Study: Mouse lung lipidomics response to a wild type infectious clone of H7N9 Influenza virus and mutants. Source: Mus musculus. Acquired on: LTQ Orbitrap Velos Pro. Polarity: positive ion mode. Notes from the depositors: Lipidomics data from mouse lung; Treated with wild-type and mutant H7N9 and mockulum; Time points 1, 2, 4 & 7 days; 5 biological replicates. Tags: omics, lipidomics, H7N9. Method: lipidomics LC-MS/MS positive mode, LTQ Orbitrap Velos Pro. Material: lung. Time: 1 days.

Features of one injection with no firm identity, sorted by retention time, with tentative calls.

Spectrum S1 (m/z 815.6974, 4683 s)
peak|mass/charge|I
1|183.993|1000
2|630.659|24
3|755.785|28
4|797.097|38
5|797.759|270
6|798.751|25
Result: Tentative composition C47H96N2O6P+.

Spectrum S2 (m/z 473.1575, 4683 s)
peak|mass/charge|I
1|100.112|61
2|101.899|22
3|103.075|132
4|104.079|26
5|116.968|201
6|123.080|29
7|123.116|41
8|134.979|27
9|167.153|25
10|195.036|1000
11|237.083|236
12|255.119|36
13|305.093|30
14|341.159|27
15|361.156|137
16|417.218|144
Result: Low-mass fragments fit 103.075 C5H11O2+, 100.112 C6H14N+. No formula scored well. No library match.

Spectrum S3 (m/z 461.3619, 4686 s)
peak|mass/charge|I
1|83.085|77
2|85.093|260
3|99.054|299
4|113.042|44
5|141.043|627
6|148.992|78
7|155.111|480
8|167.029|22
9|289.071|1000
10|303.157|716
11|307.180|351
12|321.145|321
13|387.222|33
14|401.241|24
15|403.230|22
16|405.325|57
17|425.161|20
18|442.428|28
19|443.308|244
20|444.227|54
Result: Composition C29H49O4+; not identified further. This scan alone may not settle the call. Some main peaks are unassigned, so the spectrum may be mixed.

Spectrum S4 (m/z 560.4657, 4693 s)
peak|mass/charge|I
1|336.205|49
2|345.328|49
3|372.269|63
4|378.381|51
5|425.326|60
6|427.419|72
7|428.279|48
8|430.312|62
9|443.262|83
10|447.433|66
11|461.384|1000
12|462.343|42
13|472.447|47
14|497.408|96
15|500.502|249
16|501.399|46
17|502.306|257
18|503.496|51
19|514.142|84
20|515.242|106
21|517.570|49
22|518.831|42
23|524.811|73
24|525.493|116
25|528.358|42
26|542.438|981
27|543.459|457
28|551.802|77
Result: Composition C35H62NO4+; not identified further. This scan alone may not settle the call.

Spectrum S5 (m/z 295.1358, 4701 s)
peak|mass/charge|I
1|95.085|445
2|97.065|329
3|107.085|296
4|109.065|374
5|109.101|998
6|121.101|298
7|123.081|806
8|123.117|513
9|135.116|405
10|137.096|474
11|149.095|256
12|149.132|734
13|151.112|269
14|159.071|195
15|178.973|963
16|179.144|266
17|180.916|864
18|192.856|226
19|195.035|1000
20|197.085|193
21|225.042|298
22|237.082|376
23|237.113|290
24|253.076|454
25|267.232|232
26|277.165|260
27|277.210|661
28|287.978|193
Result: Low-mass fragments fit 151.112 C10H15O+, 149.132 C11H17+, 137.096 C9H13O+, 135.116 C10H15+, 123.117 C9H15+, 123.081 C8H11O+, 121.101 C9H13+, 109.101 C8H13+, 109.065 C7H9O+, 107.085 C8H11+, 97.065 C6H9O+, 95.085 C7H11+. No formula scored well. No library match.

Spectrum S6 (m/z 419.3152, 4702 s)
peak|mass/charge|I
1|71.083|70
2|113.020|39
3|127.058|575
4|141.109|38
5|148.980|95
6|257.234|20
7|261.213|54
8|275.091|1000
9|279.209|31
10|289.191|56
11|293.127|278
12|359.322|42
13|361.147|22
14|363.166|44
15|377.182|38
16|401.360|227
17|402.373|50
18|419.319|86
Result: Composition C26H43O4+; not identified further. This scan alone may not settle the call. Some main peaks are unassigned, so the spectrum may be mixed.

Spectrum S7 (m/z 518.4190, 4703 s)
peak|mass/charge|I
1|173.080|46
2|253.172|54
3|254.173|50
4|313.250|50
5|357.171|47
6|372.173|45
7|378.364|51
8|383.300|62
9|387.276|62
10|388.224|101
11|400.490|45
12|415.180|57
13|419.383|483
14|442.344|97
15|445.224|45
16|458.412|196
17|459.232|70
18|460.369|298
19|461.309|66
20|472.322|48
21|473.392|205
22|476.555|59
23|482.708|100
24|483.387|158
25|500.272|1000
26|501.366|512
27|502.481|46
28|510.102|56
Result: Tentative composition C32H56NO4+. Some main peaks are unassigned, so the spectrum may be mixed.

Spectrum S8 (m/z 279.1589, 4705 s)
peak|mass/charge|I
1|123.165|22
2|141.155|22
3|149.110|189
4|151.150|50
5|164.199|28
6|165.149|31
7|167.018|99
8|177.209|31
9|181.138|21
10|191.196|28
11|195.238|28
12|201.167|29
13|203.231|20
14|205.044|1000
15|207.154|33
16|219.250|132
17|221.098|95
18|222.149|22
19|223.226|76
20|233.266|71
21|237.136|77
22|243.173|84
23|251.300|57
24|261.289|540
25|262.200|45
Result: Composition C16H23O4+; not identified further. This scan alone may not settle the call. Some main peaks are unassigned, so the spectrum may be mixed.

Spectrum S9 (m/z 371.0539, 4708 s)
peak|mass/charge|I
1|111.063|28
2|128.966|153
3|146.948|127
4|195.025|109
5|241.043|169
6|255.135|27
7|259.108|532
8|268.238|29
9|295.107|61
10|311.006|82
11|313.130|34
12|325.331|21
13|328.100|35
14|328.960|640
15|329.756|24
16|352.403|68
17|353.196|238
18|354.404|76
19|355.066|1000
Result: Reads as metal adduct ion. This scan alone may not settle the call.

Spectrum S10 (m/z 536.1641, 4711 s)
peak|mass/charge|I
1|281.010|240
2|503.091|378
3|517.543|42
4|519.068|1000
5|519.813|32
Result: Reads as siloxane background ion. This scan alone may not settle the call.

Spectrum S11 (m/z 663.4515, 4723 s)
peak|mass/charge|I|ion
1|439.203|130|C26H32O4P+
2|495.265|1000|C30H40O4P+
3|551.327|610|C34H48O4P+
4|607.390|149|C38H56O4P+ (C4H8 lost)
Result: [M+H]+ of C42H63O4P, probably Tris(2,4-di-tert-butylphenyl)phosphate, CC(C)(C)c1ccc(OP(=O)(Oc2ccc(C(C)(C)C)cc2C(C)(C)C)Oc2ccc(C(C)(C)C)cc2C(C)(C)C)c(C(C)(C)C)c1. Likely class: Organic phosphoric acids and derivatives.
Candidates for C42H63O4P [M+H]+, with the chance of each: Tris(2,4-di-tert-butylphenyl)phosphate, CC(C)(C)c1ccc(OP(=O)(Oc2ccc(C(C)(C)C)cc2C(C)(C)C)Oc2ccc(C(C)(C)C)cc2C(C)(C)C)c(C(C)(C)C)c1 (80%); tris(3,5-ditert-butylphenyl) phosphate, CC(C)(C)c1cc(OP(=O)(Oc2cc(C(C)(C)C)cc(C(C)(C)C)c2)Oc2cc(C(C)(C)C)cc(C(C)(C)C)c2)cc(C(C)(C)C)c1 (4%); something else (16%)

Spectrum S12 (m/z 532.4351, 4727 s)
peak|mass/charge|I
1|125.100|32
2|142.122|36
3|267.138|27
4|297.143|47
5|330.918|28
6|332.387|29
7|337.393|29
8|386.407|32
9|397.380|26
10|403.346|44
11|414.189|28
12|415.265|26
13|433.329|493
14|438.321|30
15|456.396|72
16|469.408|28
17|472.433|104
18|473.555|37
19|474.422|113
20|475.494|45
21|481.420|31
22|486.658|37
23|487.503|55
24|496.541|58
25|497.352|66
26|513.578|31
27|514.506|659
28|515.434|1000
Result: Tentative composition C33H58NO4+.

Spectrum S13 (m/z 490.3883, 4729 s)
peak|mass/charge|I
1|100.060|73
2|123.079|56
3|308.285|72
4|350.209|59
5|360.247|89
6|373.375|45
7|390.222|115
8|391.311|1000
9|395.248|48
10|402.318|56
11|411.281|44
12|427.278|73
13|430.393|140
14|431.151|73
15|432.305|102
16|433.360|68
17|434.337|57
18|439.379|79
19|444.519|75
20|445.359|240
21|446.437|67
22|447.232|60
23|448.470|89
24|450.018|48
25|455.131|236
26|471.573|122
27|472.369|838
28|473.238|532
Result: Tentative composition C30H52NO4+. This scan alone may not settle the call.

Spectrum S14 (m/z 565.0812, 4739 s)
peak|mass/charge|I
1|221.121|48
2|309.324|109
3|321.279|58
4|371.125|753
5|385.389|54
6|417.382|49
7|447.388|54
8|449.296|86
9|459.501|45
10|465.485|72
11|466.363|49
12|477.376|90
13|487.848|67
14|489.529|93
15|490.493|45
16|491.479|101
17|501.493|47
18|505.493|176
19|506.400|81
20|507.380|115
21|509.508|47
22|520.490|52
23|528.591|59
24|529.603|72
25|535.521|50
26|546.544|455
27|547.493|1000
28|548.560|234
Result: Tentative composition C16H27N2O16P2+. This scan alone may not settle the call.

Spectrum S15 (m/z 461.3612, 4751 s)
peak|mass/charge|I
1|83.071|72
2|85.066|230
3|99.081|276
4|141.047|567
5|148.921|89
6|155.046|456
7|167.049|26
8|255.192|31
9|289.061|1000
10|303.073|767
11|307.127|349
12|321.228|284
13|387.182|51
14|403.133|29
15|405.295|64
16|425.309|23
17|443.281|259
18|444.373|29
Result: Composition C29H49O4+; not identified further. This scan alone may not settle the call. Some main peaks are unassigned, so the spectrum may be mixed.

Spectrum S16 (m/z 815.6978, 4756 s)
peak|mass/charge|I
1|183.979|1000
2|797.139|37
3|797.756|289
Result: Composition C47H96N2O6P+; not identified further.

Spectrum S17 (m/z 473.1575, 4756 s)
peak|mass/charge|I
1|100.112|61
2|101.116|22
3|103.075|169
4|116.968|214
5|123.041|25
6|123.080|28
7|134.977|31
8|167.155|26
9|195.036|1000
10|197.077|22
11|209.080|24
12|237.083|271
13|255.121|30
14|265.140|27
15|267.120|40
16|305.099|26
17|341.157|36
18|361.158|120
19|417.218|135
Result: Low-mass fragments fit 103.075 C5H11O2+, 100.112 C6H14N+. No formula scored well. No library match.

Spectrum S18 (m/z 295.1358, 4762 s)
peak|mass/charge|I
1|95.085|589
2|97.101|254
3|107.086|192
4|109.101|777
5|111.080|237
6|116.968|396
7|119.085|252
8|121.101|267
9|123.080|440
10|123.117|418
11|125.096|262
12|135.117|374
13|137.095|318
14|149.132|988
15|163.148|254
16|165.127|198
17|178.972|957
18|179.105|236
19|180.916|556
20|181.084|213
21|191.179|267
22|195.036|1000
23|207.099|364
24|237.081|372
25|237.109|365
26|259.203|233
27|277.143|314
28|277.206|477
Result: Low-mass fragments fit 165.127 C11H17O+, 163.148 C12H19+, 149.132 C11H17+, 135.117 C10H15+, 125.096 C8H13O+, 123.117 C9H15+, 123.080 C8H11O+, 121.101 C9H13+, 119.085 C9H11+, 111.080 C7H11O+, 109.101 C8H13+, 107.086 C8H11+, 97.101 C7H13+, 95.085 C7H11+. No formula scored well. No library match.

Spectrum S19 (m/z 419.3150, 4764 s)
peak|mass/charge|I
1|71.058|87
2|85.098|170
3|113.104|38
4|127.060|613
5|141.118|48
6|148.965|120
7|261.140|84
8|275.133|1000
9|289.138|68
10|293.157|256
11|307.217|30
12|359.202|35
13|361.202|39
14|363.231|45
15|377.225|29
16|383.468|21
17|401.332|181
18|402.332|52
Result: Composition C26H43O4+; not identified further. This scan alone may not settle the call. Some main peaks are unassigned, so the spectrum may be mixed.
